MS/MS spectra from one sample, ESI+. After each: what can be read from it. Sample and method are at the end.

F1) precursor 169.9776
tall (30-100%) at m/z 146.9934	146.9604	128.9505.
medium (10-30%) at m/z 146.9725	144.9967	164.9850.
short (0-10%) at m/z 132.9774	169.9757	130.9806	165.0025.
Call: Reads as inorganic or metal-containing ion. This scan alone may not settle the call. (p = 0.78). tR 0.9 min.

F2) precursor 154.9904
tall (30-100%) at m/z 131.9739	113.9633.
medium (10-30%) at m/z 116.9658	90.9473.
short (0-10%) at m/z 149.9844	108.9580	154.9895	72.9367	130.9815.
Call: Reads as inorganic or metal-containing ion. (p = 0.80). tR 0.9 min.

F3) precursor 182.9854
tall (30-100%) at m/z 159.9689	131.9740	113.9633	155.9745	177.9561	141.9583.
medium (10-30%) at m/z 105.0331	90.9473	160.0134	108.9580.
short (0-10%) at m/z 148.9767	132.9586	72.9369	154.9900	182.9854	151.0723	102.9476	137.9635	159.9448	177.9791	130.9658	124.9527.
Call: Reads as inorganic or metal-containing ion. (p = 0.80). tR 0.9 min.

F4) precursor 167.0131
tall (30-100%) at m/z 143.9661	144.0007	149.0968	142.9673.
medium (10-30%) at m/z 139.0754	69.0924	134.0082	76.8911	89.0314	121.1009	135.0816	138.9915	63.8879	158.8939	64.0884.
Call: Reads as inorganic or metal-containing ion. This scan alone may not settle the call. (p = 0.78). tR 1.0 min.

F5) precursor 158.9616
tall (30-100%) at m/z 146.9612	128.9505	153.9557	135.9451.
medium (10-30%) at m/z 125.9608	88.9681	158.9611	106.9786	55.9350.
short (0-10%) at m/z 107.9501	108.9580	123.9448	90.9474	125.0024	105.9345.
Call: Reads as inorganic or metal-containing ion. (p = 0.80). tR 1.0 min.

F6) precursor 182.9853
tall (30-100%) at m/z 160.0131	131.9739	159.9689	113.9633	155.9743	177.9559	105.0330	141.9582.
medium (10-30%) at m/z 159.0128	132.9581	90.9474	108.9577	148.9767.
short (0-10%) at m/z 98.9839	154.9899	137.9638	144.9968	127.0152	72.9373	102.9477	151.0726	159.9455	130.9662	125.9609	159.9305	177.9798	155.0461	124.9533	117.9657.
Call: Reads as inorganic or metal-containing ion. (p = 0.80). tR 0.7 min.

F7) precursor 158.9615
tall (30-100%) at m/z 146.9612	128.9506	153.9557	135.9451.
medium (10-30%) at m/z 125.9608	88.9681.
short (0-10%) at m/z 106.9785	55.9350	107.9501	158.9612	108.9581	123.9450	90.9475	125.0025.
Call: Reads as inorganic or metal-containing ion. (p = 0.80). tR 1.0 min.

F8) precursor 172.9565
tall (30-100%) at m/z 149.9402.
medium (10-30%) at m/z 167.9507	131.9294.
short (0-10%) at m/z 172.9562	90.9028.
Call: Reads as inorganic or metal-containing ion. (p = 0.80). tR 1.1 min.

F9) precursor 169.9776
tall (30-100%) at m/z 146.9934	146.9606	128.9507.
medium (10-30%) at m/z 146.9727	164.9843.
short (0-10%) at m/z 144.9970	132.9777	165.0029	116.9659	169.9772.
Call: Reads as inorganic or metal-containing ion. This scan alone may not settle the call. (p = 0.78). tR 0.9 min.

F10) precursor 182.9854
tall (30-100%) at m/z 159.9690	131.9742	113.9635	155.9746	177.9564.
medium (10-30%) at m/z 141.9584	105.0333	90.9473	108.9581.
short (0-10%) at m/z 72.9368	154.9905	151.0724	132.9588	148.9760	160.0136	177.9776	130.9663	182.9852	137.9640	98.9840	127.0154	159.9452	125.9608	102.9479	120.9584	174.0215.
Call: Reads as inorganic or metal-containing ion. (p = 0.80). tR 0.9 min.

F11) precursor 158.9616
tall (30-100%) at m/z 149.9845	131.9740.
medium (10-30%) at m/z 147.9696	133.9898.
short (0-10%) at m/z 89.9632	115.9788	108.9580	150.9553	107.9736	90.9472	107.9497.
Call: Reads as inorganic or metal-containing ion. (p = 0.80). tR 0.8 min.

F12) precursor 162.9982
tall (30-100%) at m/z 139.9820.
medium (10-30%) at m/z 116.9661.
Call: Reads as inorganic or metal-containing ion. (p = 0.80). tR 1.1 min.

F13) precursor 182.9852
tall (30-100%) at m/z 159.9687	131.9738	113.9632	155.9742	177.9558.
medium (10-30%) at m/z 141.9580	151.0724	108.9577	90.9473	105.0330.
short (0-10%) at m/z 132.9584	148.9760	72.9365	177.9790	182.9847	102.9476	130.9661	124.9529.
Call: Reads as inorganic or metal-containing ion. (p = 0.80). tR 1.1 min.

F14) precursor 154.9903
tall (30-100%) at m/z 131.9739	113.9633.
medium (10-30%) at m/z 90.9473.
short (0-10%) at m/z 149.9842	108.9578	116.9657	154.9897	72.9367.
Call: Reads as inorganic or metal-containing ion. (p = 0.80). tR 0.7 min.

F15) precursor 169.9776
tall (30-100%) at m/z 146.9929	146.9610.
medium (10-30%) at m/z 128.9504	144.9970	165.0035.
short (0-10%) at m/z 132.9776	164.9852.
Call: Reads as inorganic or metal-containing ion. This scan alone may not settle the call. (p = 0.78). tR 0.7 min.

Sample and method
MS platform: LTQ Orbitrap Elite
Sample metadata: method: LC-MS/MS positive mode, LTQ Orbitrap Elite; run type: blank
Dataset: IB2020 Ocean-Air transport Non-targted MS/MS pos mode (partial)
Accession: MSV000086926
